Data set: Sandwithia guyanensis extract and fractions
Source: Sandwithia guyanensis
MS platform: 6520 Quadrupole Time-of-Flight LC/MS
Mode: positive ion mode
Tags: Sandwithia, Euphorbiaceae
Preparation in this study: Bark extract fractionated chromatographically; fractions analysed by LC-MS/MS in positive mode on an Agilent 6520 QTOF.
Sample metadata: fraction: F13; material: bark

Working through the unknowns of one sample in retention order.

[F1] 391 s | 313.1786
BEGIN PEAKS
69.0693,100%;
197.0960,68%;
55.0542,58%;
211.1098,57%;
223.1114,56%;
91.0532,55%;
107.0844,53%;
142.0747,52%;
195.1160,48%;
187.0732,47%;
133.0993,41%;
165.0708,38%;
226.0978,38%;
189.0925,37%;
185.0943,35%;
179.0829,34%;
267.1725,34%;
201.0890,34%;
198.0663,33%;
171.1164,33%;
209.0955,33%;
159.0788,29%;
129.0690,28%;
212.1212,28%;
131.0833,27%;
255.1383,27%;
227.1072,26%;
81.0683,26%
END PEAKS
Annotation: Ion formula C20H25O3+; adduct and structure open.

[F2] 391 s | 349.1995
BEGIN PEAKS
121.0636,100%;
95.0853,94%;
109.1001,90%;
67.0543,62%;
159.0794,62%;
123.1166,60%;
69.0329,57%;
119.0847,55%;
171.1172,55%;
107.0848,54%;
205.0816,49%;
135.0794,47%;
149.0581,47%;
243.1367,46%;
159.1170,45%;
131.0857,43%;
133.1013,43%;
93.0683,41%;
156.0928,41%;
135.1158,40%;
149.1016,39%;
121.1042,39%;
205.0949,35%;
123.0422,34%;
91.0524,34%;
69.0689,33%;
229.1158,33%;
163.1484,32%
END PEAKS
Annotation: Likely formula C20H28O5 ([M+H]+, ion C20H29O5+).

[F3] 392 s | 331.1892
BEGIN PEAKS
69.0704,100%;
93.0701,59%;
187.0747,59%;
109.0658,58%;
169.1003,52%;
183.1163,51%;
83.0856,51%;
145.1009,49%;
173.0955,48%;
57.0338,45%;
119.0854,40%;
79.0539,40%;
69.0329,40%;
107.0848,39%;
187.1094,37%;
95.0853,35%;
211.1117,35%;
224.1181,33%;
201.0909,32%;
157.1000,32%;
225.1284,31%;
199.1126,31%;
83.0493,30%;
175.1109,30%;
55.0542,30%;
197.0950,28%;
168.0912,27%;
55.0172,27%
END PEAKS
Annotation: Likely formula C20H26O4 ([M+H]+, ion C20H27O4+).
Peak formulas, by exact mass: 55.0172 C3H3O+ | 55.0542 C4H7+ | 57.0338 C3H5O+ | 69.0329 C4H5O+ | 69.0704 C5H9+ | 79.0539 C6H7+ | 83.0493 C5H7O+ | 83.0856 C6H11+ | 93.0701 C7H9+ | 95.0853 C7H11+ | 107.0848 C8H11+ | 109.0658 C7H9O+ | 119.0854 C9H11+ | 145.1009 C11H13+ loss of C9H14O4 | 169.1003 C13H13+ loss of C7H14O4 | 173.0955 C12H13O+ loss of C8H14O3 | 175.1109 C12H15O+ loss of C8H12O3 | 183.1163 C14H15+ loss of C6H12O4 | 187.0747 C12H11O2+ loss of C8H16O2 | 199.1126 C14H15O+ loss of C6H12O3 | 201.0909 C13H13O2+ loss of C7H14O2 | 211.1117 C15H15O+ loss of C5H12O3 | 225.1284 C16H17O+ loss of C4H10O3
Candidates for C20H26O4 [M+H]+, with the chance of each: Jolkinolide B, CC1=C2C3OC34CCC3C(C)(C)CCCC3(C)C4C3OC23OC1=O (0.06) | Crinipellin B, C=C1C(=O)C2OC23C1CC12CCC(C(C)C)C1(C)C(=O)C(O)C32C (0.04) | none of these (0.90)

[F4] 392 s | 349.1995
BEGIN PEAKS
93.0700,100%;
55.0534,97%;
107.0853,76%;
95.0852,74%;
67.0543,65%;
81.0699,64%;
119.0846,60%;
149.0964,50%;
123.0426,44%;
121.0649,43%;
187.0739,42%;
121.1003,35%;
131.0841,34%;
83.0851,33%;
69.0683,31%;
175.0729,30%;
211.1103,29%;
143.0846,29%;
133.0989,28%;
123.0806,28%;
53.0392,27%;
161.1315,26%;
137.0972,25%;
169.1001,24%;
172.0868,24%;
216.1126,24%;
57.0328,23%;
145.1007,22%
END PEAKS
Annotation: Likely formula C20H28O5 ([M+H]+, ion C20H29O5+).
Peak formulas, by exact mass: 53.0392 C4H5+ | 55.0534 C4H7+ | 57.0328 C3H5O+ | 67.0543 C5H7+ | 81.0699 C6H9+ | 83.0851 C6H11+ | 93.0700 C7H9+ | 95.0852 C7H11+ | 107.0853 C8H11+ | 119.0846 C9H11+ | 121.0649 C8H9O+ | 121.1003 C9H13+ | 123.0806 C8H11O+ | 145.1007 C11H13+ | 149.0964 C10H13O+

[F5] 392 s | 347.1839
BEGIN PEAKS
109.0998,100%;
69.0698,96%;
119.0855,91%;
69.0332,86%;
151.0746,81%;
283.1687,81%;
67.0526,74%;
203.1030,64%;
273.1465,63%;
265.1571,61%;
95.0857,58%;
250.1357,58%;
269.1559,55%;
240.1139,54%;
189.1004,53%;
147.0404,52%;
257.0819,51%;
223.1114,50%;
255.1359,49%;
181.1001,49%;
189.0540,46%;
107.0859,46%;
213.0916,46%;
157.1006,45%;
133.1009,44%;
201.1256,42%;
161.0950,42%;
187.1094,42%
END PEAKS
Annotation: Likely formula C20H26O5 ([M+H]+, ion C20H27O5+).

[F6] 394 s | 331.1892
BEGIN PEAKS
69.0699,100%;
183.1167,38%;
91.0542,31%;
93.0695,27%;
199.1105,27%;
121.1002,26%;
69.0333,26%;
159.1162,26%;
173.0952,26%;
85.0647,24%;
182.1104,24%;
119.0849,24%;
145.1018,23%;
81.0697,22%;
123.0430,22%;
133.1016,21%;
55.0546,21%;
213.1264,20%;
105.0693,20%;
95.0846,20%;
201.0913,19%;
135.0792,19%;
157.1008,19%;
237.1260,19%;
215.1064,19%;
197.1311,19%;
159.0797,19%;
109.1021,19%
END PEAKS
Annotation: Likely formula C20H26O4 ([M+H]+, ion C20H27O4+).
Peak formulas, by exact mass: 55.0546 C4H7+ | 69.0333 C4H5O+ | 69.0699 C5H9+ | 81.0697 C6H9+ | 85.0647 C5H9O+ | 91.0542 C7H7+ | 93.0695 C7H9+ | 95.0846 C7H11+ | 105.0693 C8H9+ | 109.1021 C8H13+ | 119.0849 C9H11+ | 133.1016 C10H13+ loss of C10H14O4 | 145.1018 C11H13+ loss of C9H14O4 | 157.1008 C12H13+ loss of C8H14O4 | 159.0797 C11H11O+ loss of C9H16O3 | 159.1162 C12H15+ loss of C8H12O4 | 173.0952 C12H13O+ loss of C8H14O3 | 183.1167 C14H15+ loss of C6H12O4 | 201.0913 C13H13O2+ loss of C7H14O2 | 215.1064 C14H15O2+ loss of C6H12O2

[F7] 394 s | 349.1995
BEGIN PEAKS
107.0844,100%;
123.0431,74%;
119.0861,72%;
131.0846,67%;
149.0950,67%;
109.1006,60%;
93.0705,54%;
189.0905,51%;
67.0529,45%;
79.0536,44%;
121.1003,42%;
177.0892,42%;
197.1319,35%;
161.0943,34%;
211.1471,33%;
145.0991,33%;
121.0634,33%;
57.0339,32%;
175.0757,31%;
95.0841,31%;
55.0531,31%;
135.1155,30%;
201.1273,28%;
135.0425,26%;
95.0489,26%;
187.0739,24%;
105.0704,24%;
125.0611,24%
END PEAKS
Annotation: Likely formula C20H28O5 ([M+H]+, ion C20H29O5+).

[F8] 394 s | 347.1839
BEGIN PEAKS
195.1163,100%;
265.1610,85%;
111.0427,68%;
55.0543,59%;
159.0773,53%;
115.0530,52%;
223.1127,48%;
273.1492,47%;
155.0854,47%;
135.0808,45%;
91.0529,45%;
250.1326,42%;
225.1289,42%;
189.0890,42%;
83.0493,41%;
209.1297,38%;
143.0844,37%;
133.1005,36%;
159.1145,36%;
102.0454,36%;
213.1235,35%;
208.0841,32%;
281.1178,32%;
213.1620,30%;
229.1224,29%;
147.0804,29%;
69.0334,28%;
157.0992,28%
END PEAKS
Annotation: Likely formula C20H26O5 ([M+H]+, ion C20H27O5+).
